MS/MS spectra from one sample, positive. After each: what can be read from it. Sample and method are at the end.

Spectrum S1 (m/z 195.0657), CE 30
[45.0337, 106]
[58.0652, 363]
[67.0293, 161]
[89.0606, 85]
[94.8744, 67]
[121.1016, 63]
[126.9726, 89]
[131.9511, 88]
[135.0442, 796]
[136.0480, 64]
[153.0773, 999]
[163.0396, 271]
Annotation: C10H11O4+; most likely C10H10O4 as [M+H]+. No structure assigned. The spectrum may be mixed. It comes off at 5.1 min.

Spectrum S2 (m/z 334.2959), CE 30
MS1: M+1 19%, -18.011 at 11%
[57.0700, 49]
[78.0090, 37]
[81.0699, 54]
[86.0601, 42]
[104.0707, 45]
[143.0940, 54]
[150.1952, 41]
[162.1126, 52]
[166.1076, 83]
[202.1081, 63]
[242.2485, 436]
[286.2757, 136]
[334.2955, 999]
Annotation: C18H40NO4+; most likely C18H39NO4 as [M+H]+. No structure assigned. It comes off at 5.1 min.
Candidates for C18H39NO4 [M+H]+, with the chance of each: CCCCCCCCCCCC[N+]([O-])(CCO)CCOCCO (in silico): 0.12; 3-[2,3-dihydroxypropyl(dodecyl)amino]propane-1,2-diol, CCCCCCCCCCCCN(CC(O)CO)CC(O)CO: 0.11; other: 0.77
Peak assignments: 334.2955 C18H40NO4+ precursor; 242.2485 C15H32NO+; 166.1076 C6H16NO4+; 162.1126 C7H16NO3+; 104.0707 C4H10NO2+; 86.0601 C4H8NO+; 81.0699 C6H9+; 57.0700 C4H9+

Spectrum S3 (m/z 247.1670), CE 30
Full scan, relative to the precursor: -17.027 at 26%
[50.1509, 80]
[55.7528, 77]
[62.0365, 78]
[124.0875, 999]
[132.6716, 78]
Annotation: Tentative composition C12H19N6+. This ion alone may not settle the call. It comes off at 5.2 min.
Peak assignments: 124.0875 C6H10N3+

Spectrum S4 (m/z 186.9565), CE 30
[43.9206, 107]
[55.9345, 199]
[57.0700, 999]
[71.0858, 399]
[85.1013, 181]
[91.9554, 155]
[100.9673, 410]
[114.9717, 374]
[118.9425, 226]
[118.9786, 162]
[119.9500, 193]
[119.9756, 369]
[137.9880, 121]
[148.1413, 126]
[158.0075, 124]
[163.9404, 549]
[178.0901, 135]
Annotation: Likely inorganic or metal-containing ion. The spectrum may be mixed. It comes off at 5.2 min.

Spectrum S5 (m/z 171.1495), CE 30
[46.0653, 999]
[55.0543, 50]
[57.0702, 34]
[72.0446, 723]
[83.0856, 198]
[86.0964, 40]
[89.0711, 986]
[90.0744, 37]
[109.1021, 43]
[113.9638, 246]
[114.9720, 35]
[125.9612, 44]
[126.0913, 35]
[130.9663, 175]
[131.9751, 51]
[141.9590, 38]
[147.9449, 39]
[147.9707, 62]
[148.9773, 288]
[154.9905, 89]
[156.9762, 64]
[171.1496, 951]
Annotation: Likely 3-Cyclohexyl-1,1-dimethylurea, CN(C)C(=O)NC1CCCCC1 (C9H18N2O, [M+H]+). Likely class: Organic carbonic acids and derivatives. It comes off at 5.2 min.
Candidates for C9H18N2O [M+H]+, with the chance of each: 3-Cyclohexyl-1,1-dimethylurea, CN(C)C(=O)NC1CCCCC1: 0.87; other: 0.13
Peak assignments: 171.1496 C9H19N2O+ precursor; 109.1021 C8H13+; 89.0711 C3H9N2O+; 83.0856 C6H11+; 72.0446 C3H6NO+; 55.0543 C4H7+; 46.0653 C2H8N+

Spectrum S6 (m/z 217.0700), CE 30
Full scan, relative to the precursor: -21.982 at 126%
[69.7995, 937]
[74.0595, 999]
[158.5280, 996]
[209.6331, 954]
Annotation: Ion formula C8H10N4NaO2+; adduct and structure open. This ion alone may not settle the call. It comes off at 5.2 min.

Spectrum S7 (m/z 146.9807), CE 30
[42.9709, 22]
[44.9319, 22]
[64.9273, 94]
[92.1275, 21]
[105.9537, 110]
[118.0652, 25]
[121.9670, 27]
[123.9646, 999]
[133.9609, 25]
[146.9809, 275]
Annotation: Reads as magnesium adduct ion (MgC2H4N2O2Cl+). It comes off at 5.2 min.

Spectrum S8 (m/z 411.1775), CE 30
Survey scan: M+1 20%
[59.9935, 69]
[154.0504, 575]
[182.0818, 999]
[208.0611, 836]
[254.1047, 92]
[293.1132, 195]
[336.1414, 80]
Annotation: C19H27N2O8+; most likely C19H26N2O8 as [M+H]+. No structure assigned. It comes off at 5.1 min.
Peak assignments: 293.1132 C14H17N2O5+; 208.0611 C10H10NO4+; 182.0818 C9H12NO3+; 154.0504 C7H8NO3+

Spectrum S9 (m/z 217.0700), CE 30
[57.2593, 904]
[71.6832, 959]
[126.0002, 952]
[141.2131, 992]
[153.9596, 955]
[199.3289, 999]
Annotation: Ion formula C8H10N4NaO2+; adduct and structure open. This ion alone may not settle the call. The spectrum may be mixed. It comes off at 5.2 min.

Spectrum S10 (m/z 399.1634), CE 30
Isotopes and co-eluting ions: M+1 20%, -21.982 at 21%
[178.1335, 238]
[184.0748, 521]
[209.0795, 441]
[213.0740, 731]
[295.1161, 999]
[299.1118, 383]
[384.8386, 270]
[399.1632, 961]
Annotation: Formula: undetermined. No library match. It comes off at 5.2 min.

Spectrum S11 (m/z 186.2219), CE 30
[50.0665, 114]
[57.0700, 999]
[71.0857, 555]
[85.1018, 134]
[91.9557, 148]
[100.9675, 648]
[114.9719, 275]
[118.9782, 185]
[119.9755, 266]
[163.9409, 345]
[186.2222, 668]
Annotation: Ion formula C12H28N+; adduct and structure open. The spectrum may be mixed. It comes off at 5.2 min.

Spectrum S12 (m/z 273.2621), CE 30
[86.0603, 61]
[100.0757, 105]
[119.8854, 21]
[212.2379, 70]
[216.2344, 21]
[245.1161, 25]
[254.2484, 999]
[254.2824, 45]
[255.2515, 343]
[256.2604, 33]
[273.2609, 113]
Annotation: Tentative composition C16H34NO2+. The selected precursor is its M+1 isotope peak. It comes off at 5.2 min.

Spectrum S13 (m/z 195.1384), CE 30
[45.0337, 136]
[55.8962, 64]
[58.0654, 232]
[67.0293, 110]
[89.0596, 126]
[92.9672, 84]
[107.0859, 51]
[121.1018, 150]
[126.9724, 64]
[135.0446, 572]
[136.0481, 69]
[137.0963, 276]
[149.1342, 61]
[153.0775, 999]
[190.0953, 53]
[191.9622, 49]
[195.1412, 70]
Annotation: C12H19O2+; most likely C12H18O2 as [M+H]+. No structure assigned. Some main peaks are unassigned, so the spectrum may be mixed. The spectrum may be mixed. It comes off at 5.1 min.

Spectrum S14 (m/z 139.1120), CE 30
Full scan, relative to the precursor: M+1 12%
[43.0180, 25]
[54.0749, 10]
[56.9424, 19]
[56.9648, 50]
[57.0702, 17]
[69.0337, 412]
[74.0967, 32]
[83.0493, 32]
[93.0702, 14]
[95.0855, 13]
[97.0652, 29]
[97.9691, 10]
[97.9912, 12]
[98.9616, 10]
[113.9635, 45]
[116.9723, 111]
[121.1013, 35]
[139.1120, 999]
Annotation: Likely Isophorone, CC1=CC(=O)CC(C)(C)C1 (C9H14O, [M+H]+). Likely class: Organooxygen compounds. It comes off at 5.2 min.
Candidates for C9H14O [M+H]+, with the chance of each: Isophorone, CC1=CC(=O)CC(C)(C)C1: 0.72; 3,4,5-trimethylcyclohex-2-en-1-one, CC1=CC(=O)CC(C)C1C: 0.06; 4-ethyl-3,4-dimethylcyclopent-2-en-1-one, CCC1(C)CC(=O)C=C1C: 0.06; 3,6-dimethylcyclohept-2-en-1-one, CC1=CC(=O)CC(C)CC1: 0.04; other: 0.12
Peak assignments: 139.1120 C9H15O+ precursor; 121.1013 C9H13+; 97.0652 C6H9O+; 83.0493 C5H7O+; 69.0337 C4H5O+; 57.0702 C4H9+; 43.0180 C2H3O+

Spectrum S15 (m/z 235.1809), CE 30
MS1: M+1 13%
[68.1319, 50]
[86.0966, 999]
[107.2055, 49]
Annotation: C14H23N2O+; most likely C14H22N2O as [M+H]+. No structure assigned. A better scan would help confirm this. It comes off at 5.2 min.
Peak assignments: 86.0966 C5H12N+

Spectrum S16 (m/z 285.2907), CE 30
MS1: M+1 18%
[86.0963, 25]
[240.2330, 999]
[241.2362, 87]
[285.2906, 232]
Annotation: [M+H]+ of C17H36N2O; probably N-[3-(Dimethylamino)propyl]dodecanamide, CCCCCCCCCCCC(=O)NCCCN(C)C or a near isomer. Likely class: Fatty Acyls. It comes off at 5.1 min.
Candidates for C17H36N2O [M+H]+, with the chance of each: N-[3-(Dimethylamino)propyl]dodecanamide, CCCCCCCCCCCC(=O)NCCCN(C)C: 0.90; other: 0.10
Peak assignments: 285.2906 C17H37N2O+ precursor; 240.2330 C15H30NO+

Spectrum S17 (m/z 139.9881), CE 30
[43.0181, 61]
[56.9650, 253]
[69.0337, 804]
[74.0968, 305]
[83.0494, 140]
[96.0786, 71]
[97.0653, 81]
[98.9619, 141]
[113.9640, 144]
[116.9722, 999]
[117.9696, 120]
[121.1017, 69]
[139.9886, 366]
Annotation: Likely inorganic or metal-containing ion. A better scan would help confirm this. The spectrum may be mixed. It comes off at 5.2 min.

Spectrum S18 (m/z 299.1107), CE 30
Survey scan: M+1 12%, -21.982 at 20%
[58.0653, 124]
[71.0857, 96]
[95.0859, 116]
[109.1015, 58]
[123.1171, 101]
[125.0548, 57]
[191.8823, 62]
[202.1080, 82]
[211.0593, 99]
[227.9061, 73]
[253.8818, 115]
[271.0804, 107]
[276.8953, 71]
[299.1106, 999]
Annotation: Tentative composition C12H20NaO7+. It comes off at 5.1 min.

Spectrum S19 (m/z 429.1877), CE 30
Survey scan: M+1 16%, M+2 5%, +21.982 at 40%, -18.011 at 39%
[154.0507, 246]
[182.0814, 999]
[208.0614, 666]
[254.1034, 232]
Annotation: Tentative composition C19H29N2O9+. This ion alone may not settle the call. It comes off at 5.1 min.
Peak assignments: 254.1034 C12H16NO5+; 208.0614 C10H10NO4+; 182.0814 C9H12NO3+; 154.0507 C7H8NO3+

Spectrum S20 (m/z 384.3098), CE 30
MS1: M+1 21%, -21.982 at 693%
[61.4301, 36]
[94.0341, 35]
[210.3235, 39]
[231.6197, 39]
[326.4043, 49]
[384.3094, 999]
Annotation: Ion formula C20H43NNaO4+; adduct and structure open. This ion alone may not settle the call. It comes off at 5.2 min.

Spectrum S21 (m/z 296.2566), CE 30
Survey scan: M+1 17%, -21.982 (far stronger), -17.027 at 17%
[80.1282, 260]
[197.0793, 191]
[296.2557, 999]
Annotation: Ion formula C16H35NNaO2+; adduct and structure open. This ion alone may not settle the call. It comes off at 5.1 min.

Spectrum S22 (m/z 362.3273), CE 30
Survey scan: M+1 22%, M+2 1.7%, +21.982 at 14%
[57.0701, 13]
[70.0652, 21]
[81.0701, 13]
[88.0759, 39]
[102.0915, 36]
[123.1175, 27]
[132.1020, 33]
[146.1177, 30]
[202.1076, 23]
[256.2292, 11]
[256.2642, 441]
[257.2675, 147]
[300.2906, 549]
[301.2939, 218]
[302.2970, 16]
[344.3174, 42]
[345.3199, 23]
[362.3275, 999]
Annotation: C20H44NO4+; most likely C20H43NO4 as [M+H]+. No structure assigned. Likely class: Organonitrogen compounds. It comes off at 5.2 min.
Candidates for C20H43NO4 [M+H]+, with the chance of each: CCCCCCCCCCCCN(CCOCCO)CCOCCO: 0.36; other: 0.64
Peak assignments: 362.3275 C20H44NO4+ precursor; 344.3174 C20H42NO3+; 300.2906 C18H38NO2+; 256.2642 C16H34NO+; 146.1177 C7H16NO2+; 132.1020 C6H14NO2+; 123.1175 C9H15+; 102.0915 C5H12NO+; 88.0759 C4H10NO+

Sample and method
MS platform: Thermo Orbitrap Exploris 120
Strain: isolate A40
Material: sterilized milk culture
Group: psychrophile
Method: positive ion mode
Treatment: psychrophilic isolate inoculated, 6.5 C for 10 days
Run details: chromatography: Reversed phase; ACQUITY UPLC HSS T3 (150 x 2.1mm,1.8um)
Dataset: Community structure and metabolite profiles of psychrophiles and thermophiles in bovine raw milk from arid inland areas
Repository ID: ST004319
